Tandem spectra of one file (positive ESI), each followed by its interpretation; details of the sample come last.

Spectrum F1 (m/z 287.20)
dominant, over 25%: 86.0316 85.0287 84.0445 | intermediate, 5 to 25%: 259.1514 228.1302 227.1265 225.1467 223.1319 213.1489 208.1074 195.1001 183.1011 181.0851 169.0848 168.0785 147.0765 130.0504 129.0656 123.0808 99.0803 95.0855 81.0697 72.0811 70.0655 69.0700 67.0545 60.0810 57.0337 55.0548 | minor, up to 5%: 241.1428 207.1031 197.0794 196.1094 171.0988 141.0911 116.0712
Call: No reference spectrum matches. No formula scored well. Low-mass fragments fit 123.0808 C8H11O+, 99.0803 C6H11O+, 95.0855 C7H11+, 85.0287 C4H5O2+, 84.0445 C4H6NO+, 81.0697 C6H9+, 72.0811 C4H10N+, 70.0655 C4H8N+, 69.0700 C5H9+, 67.0545 C5H7+, 60.0810 C3H10N+, 57.0337 C3H5O+. Commonly read as 85.0287 (the acylcarnitine marker), 84.0445 (glutamate or glutamine fragment), though other structures fit. tR 433 s.

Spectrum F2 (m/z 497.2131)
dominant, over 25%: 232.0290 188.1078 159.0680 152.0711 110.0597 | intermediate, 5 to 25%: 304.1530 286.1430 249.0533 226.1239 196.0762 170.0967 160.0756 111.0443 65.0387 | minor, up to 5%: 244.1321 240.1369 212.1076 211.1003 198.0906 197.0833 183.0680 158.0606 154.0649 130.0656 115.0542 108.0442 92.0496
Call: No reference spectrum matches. No formula scored well. Low-mass fragments fit 170.0967 C12H12N+, 152.0711 C8H10NO2+, 111.0443 C6H7O2+, 110.0597 C6H8NO+, 65.0387 C5H5+. tR 434 s.

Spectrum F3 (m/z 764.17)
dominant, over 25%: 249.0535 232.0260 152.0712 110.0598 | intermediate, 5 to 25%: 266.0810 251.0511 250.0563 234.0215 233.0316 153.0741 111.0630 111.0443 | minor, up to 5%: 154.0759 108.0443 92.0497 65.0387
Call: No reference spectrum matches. No formula scored well. Low-mass fragments fit 152.0712 C8H10NO2+, 111.0443 C6H7O2+, 110.0598 C6H8NO+. tR 437 s.

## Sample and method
Sample origin: Homo sapiens
Instrument: Q Exactive
Study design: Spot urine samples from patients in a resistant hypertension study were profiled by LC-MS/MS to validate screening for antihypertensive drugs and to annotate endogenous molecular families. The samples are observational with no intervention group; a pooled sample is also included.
Method: pHILIC, Q Exactive, positive mode MS/MS
Smoking: NonSmoker
Material: urine
Clinical group: resistant hypertension patients
Extract: chloroform/methanol/water (1:3:1)
Project: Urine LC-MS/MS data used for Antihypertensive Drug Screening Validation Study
